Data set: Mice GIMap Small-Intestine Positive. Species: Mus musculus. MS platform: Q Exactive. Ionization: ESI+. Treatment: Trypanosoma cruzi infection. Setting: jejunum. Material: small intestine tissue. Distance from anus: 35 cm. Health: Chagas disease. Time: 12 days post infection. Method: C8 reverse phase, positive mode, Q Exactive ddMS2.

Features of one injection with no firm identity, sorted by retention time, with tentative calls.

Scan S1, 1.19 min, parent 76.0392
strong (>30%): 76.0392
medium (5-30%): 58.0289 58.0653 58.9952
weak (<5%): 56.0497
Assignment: Likely formula C2H5NO2 ([M+H]+, ion C2H6NO2+).

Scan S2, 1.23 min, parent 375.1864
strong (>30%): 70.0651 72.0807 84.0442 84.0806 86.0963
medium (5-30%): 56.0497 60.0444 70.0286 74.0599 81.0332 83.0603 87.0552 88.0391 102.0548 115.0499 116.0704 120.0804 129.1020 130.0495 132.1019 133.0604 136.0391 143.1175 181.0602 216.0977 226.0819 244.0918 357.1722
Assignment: Likely formula C15H26N4O7 ([M+H]+, ion C15H27N4O7+).
Fragment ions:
m/z 56.0497 C3H6N+
m/z 60.0444 C2H6NO+
m/z 70.0286 C3H4NO+
m/z 70.0651 C4H8N+
m/z 72.0807 C4H10N+
m/z 74.0599 C3H8NO+
m/z 81.0332 C5H5O+
m/z 83.0603 C4H7N2+
m/z 84.0442 C4H6NO+
m/z 84.0806 C5H10N+
m/z 86.0963 C5H12N+
m/z 87.0552 C3H7N2O+
m/z 88.0391 C3H6NO2+
m/z 102.0548 C4H8NO2+
m/z 115.0499 C4H7N2O2+
m/z 116.0704 C5H10NO2+
m/z 120.0804 C8H10N+
m/z 129.1020 C6H13N2O+
m/z 130.0495 C5H8NO3+
m/z 132.1019 C6H14NO2+
m/z 133.0604 C4H9N2O3+
m/z 136.0391 C7H6NO2+
m/z 143.1175 C7H15N2O+
m/z 181.0602 C8H9N2O3+
m/z 216.0977 C8H14N3O4+
m/z 226.0819 C9H12N3O4+
m/z 244.0918 C9H14N3O5+
Candidates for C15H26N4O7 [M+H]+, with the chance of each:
Gln-Asp-Ile, CCC(C)C(NC(=O)C(CC(=O)O)NC(=O)C(N)CCC(N)=O)C(=O)O 0.07
Asn-Glu-Ile, CCC(C)C(NC(=O)C(CCC(=O)O)NC(=O)C(N)CC(N)=O)C(=O)O 0.03
none of these 0.90

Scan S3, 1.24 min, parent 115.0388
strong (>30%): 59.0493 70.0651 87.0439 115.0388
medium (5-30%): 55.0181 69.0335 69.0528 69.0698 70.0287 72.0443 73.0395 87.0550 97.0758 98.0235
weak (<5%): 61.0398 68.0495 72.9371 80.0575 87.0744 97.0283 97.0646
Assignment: Losses from the precursor: CO to 87.0439, C2H4O2 to 55.0181. Small ions: 87.0439 C4H7O2+, 73.0395 C2H5N2O+, 70.0287 C3H4NO+, 69.0335 C4H5O+, 59.0493 C3H7O+, 55.0181 C3H3O+.

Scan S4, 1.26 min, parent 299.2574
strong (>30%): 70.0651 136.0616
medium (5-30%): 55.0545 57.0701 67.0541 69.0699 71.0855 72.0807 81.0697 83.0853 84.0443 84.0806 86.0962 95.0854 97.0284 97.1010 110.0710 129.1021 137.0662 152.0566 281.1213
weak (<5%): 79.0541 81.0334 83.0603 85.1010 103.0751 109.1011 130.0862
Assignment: Small ions: 97.1010 C7H13+, 97.0284 C5H5O2+, 95.0854 C7H11+, 86.0962 C5H12N+, 84.0806 C5H10N+, 84.0443 C4H6NO+, 83.0853 C6H11+, 81.0697 C6H9+, 72.0807 C4H10N+, 71.0855 C5H11+, 70.0651 C4H8N+, 69.0699 C5H9+, 67.0541 C5H7+, 57.0701 C4H9+, 55.0545 C4H7+.

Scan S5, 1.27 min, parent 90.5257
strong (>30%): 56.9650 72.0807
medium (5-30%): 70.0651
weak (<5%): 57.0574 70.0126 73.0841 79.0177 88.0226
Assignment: No annotation.

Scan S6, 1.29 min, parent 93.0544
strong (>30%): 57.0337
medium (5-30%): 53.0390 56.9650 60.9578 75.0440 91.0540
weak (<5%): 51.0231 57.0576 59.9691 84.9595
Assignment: [M+H]+ of C3H8O3, probably Glycerol, OCC(O)CO. Class: Organooxygen compounds.
Fragment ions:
m/z 57.0337 C3H5O+ (2 H2O lost)
m/z 75.0440 C3H7O2+ (H2O lost)
Candidates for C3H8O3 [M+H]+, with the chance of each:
Glycerol, OCC(O)CO 0.76
none of these 0.24

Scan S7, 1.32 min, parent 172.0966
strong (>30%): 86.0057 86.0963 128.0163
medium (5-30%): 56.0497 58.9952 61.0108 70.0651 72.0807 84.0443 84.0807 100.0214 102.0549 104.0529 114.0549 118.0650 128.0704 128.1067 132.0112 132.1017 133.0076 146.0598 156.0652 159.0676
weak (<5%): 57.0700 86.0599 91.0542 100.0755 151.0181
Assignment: Best ion formula, uncertain: C8H14NO3+. Much of the strong signal is not assigned to this ion.

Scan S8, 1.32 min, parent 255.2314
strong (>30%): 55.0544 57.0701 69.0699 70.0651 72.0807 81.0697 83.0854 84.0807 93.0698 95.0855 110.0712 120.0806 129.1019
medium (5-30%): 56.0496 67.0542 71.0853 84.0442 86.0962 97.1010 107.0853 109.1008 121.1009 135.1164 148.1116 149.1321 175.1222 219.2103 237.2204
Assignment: Losses from the precursor: H2O to 237.2204, 2 H2O to 219.2103. Small ions: 109.1008 C8H13+, 97.1010 C7H13+, 95.0855 C7H11+, 83.0854 C6H11+, 81.0697 C6H9+, 71.0853 C5H11+, 69.0699 C5H9+, 67.0542 C5H7+, 57.0701 C4H9+, 55.0544 C4H7+.

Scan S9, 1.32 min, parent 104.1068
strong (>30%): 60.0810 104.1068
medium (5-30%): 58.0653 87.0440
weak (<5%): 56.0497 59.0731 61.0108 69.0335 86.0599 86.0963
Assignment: Tentatively Choline, C[N+](C)(C)CCO or a related isomer (C5H14NO, [M]+). Class: Organonitrogen compounds.
Fragment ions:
m/z 56.0497 C3H6N+ (C2H8O lost)
m/z 58.0653 C3H8N+ (C2H6O lost)
m/z 60.0810 C3H10N+ (C2H4O lost)
m/z 86.0963 C5H12N+ (H2O lost)
m/z 104.1068 C5H14NO+ precursor
Candidates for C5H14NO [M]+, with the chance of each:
Choline, C[N+](C)(C)CCO 0.47
none of these 0.53

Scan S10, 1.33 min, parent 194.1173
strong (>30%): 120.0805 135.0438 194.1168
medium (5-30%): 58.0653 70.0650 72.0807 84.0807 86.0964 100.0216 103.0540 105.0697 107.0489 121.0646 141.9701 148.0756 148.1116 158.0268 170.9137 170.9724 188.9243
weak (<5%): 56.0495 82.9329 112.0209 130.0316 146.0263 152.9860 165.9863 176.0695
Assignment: Likely formula C11H15NO2 ([M+H]+, ion C11H16NO2+).
Fragment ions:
m/z 56.0495 C3H6N+
m/z 58.0653 C3H8N+
m/z 70.0650 C4H8N+
m/z 72.0807 C4H10N+
m/z 84.0807 C5H10N+
m/z 86.0964 C5H12N+
m/z 103.0540 C8H7+ (C3H9NO2 lost)
m/z 105.0697 C8H9+ (C3H7NO2 lost)
m/z 107.0489 C7H7O+ (C4H9NO lost)
m/z 120.0805 C8H10N+ (C3H6O2 lost)
m/z 121.0646 C8H9O+ (C3H7NO lost)
m/z 135.0438 C8H7O2+ (C3H9N lost)
m/z 148.0756 C9H10NO+ (C2H6O lost)
m/z 148.1116 C10H14N+ (CH2O2 lost)
m/z 194.1168 C11H16NO2+ precursor

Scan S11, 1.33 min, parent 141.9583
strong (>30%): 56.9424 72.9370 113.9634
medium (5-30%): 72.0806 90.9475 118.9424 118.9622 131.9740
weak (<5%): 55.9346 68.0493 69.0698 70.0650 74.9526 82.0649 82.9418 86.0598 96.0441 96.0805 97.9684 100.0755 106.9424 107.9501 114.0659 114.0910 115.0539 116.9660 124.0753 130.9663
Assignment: Likely inorganic or metal-containing ion.

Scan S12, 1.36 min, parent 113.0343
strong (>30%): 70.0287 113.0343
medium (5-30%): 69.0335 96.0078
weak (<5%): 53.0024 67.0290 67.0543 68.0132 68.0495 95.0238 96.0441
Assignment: Tentatively Uracil, O=c1cc[nH]c(=O)[nH]1 or a related isomer (C4H4N2O2, [M+H]+). Class: Diazines.
Fragment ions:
m/z 70.0287 C3H4NO+ (HNCO lost)
m/z 95.0238 C4H3N2O+ (H2O lost)
m/z 96.0078 C4H2NO2+ (NH3 lost)
m/z 113.0343 C4H5N2O2+ precursor
Candidates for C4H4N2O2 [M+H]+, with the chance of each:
Uracil, O=c1cc[nH]c(=O)[nH]1 0.40
none of these 0.60

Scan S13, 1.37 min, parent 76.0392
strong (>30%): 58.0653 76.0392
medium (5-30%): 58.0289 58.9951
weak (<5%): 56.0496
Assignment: Likely formula C2H5NO2 ([M+H]+, ion C2H6NO2+).

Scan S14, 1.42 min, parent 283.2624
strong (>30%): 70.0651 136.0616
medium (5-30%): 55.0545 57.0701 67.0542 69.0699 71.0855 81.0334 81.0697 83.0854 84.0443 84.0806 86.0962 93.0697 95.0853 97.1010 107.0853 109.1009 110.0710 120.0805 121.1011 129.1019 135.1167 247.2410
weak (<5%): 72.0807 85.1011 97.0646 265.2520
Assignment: Small ions: 109.1009 C8H13+, 97.1010 C7H13+, 95.0853 C7H11+, 83.0854 C6H11+, 81.0697 C6H9+, 81.0334 C5H5O+, 71.0855 C5H11+, 70.0651 C4H8N+, 69.0699 C5H9+, 67.0542 C5H7+, 57.0701 C4H9+, 55.0545 C4H7+.

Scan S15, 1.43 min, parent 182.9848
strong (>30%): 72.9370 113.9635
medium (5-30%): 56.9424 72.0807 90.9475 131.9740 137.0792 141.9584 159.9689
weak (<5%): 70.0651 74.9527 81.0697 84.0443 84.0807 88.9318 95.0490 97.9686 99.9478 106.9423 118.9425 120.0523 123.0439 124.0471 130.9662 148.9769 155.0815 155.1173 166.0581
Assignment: Likely inorganic or metal-containing ion.

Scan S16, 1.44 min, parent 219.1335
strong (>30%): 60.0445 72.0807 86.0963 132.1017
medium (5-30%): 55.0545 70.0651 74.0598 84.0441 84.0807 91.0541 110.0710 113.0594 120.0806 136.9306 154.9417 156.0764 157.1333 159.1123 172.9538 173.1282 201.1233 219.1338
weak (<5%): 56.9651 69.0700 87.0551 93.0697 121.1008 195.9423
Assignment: Likely formula C9H18N2O4 ([M+H]+, ion C9H19N2O4+). Class: Carboxylic acids and derivatives.
Fragment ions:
m/z 55.0545 C4H7+
m/z 60.0445 C2H6NO+
m/z 69.0700 C5H9+
m/z 70.0651 C4H8N+
m/z 72.0807 C4H10N+
m/z 74.0598 C3H8NO+
m/z 84.0441 C4H6NO+
m/z 84.0807 C5H10N+
m/z 86.0963 C5H12N+
m/z 91.0541 C7H7+
m/z 113.0594 C6H9O2+
m/z 120.0806 C8H10N+ (CH9NO4 lost)
m/z 132.1017 C6H14NO2+ (C3H5NO2 lost)
m/z 157.1333 C8H17N2O+ (CH2O3 lost)
m/z 159.1123 C7H15N2O2+ (C2H4O2 lost)
m/z 173.1282 C8H17N2O2+ (CH2O2 lost)
m/z 201.1233 C9H17N2O3+ (H2O lost)
m/z 219.1338 C9H19N2O4+ precursor
Candidates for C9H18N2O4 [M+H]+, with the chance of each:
Serylleucine, CC(C)CC(NC(=O)C(N)CO)C(=O)O 0.30
Ser-Ile, CCC(C)C(NC(=O)C(N)CO)C(=O)O 0.13
none of these 0.57

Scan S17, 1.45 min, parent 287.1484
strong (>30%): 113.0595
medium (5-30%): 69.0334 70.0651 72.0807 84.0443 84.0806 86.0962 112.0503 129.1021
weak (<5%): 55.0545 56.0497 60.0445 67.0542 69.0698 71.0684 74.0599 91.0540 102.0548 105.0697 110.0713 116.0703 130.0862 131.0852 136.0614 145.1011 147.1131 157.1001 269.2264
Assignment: Small ions: 129.1021 C6H13N2O+, 113.0595 C6H9O2+, 112.0503 C4H6N3O+, 86.0962 C5H12N+, 84.0806 C5H10N+, 84.0443 C4H6NO+, 72.0807 C4H10N+, 70.0651 C4H8N+, 69.0334 C4H5O+.

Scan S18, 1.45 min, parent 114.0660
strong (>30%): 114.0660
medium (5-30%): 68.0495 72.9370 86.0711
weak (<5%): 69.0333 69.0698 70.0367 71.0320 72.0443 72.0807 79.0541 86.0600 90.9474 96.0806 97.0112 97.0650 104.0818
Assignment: Ion formula C4H8N3O+; adduct and structure open.

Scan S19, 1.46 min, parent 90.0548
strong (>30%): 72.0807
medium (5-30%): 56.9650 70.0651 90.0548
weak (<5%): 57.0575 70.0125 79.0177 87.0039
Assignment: Ion formula C3H8NO2+; adduct and structure open. May be an in-source fragment. Much of the strong signal is not assigned to this ion.
